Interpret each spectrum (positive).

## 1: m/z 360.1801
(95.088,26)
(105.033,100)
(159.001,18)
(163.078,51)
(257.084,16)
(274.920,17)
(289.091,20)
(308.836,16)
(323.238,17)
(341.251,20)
Best ion formula, uncertain: C20H26NO5+. This scan alone may not settle the call. Much of the strong signal is not assigned to this ion. It comes off at 5.1 min.

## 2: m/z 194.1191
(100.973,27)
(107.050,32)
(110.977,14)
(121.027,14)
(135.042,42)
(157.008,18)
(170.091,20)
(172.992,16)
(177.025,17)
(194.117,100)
Best ion formula, uncertain: C11H16NO2+. This scan alone may not settle the call. Much of the strong signal is not assigned to this ion. It comes off at 5.1 min.

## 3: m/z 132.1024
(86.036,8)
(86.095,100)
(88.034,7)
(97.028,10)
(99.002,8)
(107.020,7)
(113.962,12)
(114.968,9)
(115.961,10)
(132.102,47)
Ion formula C6H14NO2+; adduct and structure open. This scan alone may not settle the call. It comes off at 5.2 min.

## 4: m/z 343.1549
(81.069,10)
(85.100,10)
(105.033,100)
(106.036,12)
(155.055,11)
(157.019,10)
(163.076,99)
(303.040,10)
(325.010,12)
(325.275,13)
Ion formula C20H23O5+; adduct and structure open. It comes off at 5.2 min.

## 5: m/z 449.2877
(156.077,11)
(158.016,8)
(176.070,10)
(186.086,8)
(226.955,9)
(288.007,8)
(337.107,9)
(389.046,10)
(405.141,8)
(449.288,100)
Best ion formula, uncertain: C24H42NaO6+. Another ion of the same compound would help confirm this. It comes off at 5.4 min.

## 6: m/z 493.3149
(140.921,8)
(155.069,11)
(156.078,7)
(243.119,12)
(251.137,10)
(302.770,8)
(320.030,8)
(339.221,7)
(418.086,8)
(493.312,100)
Best ion formula, uncertain: C26H46NaO7+. Another ion of the same compound would help confirm this. It comes off at 5.4 min.

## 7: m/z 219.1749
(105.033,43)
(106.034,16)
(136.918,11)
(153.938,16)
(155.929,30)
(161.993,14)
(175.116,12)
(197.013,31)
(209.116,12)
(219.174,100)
Ion formula C15H23O+; adduct and structure open. Much of the strong signal is not assigned to this ion. It comes off at 5.4 min.

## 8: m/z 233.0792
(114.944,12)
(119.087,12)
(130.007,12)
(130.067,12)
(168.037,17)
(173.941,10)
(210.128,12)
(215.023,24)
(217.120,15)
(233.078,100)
Best ion formula, uncertain: C11H14NaO4+. This spectrum alone may not be enough to confirm it. It comes off at 5.4 min.

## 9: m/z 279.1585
(110.976,11)
(111.080,13) "C7H11O+ (loss of C9H12O3)"
(141.018,13)
(143.006,9)
(148.990,11)
(149.023,100) "C8H5O3+ (loss of C8H18O)"
(149.049,11)
(171.020,11)
(264.960,11)
(275.138,17)
Likely formula C16H22O4 ([M+H]+, ion C16H23O4+). Likely class: Benzene and substituted derivatives. This scan alone may not settle the call. Confidence 0.79. It comes off at 5.6 min.
Chance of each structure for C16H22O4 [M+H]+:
- Octyl hydrogen phthalate, CCCCCCCCOC(=O)c1ccccc1C(=O)O (4%)
- Diisobutyl phthalate, CC(C)COC(=O)c1ccccc1C(=O)OCC(C)C (4%)
- Dibutyl phthalate, CCCCOC(=O)c1ccccc1C(=O)OCCCC (3%)
- none of these (89%)

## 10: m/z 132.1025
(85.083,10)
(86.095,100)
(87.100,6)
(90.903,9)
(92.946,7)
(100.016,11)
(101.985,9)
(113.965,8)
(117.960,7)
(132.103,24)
Ion formula C6H14NO2+; adduct and structure open. It comes off at 5.8 min.

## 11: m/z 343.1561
(105.034,44) "C7H5O+"
(114.955,5)
(127.142,5)
(149.015,5)
(163.077,100) "C10H11O2+ (loss of C10H12O3)"
(164.080,11)
(174.961,6)
(283.022,5)
(295.165,9)
(307.009,6)
[M+H]+ of C20H22O5; best candidate, uncertain: Di(propylene glycol) dibenzoate, CC(COCC(C)OC(=O)c1ccccc1)OC(=O)c1ccccc1. This scan alone may not settle the call. Confidence 0.56. It comes off at 5.8 min.
Chance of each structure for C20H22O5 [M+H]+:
- Di(propylene glycol) dibenzoate, CC(COCC(C)OC(=O)c1ccccc1)OC(=O)c1ccccc1 (56%)
- 2-(2-benzoyloxypropoxy)propyl benzoate, CC(COC(=O)c1ccccc1)OCC(C)OC(=O)c1ccccc1 (7%)
- 3-(3-benzoyloxypropoxy)propyl benzoate, O=C(OCCCOCCCOC(=O)c1ccccc1)c1ccccc1 (5%)
- none of these (32%)

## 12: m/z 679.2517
(121.062,12) "C3H9N2O3+"
(133.085,16)
(166.097,24) "C6H10N6+•"
(168.980,12)
(205.111,18) "C12H15NO2+•"
(324.833,17)
(337.073,14)
(337.104,69)
(365.135,100)
(452.990,17)
Best ion formula, uncertain: C36H35N6O8+. Confidence 0.58. It comes off at 5.8 min.

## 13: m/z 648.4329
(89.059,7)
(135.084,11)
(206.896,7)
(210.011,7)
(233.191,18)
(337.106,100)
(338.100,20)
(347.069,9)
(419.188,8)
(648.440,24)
Best ion formula, uncertain: C33H62NO11+. This spectrum alone may not be enough to confirm it. It comes off at 5.9 min.

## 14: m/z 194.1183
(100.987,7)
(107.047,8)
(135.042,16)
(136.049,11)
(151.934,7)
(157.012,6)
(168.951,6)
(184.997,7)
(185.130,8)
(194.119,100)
Likely formula C11H15NO2 ([M+H]+, ion C11H16NO2+). It comes off at 6.1 min.

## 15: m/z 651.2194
(156.073,3)
(165.087,4)
(211.032,3)
(336.995,3)
(337.043,4)
(337.106,100) "C18H18NaO5+"
(338.107,28)
(339.110,6)
(365.139,6) "C22H21O5+"
(648.429,6)
Best ion formula, uncertain: C36H36NaO10+. Confidence 0.62. It comes off at 6.2 min.

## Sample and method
Acquired on: maXis
Run details: run type: blank
Study: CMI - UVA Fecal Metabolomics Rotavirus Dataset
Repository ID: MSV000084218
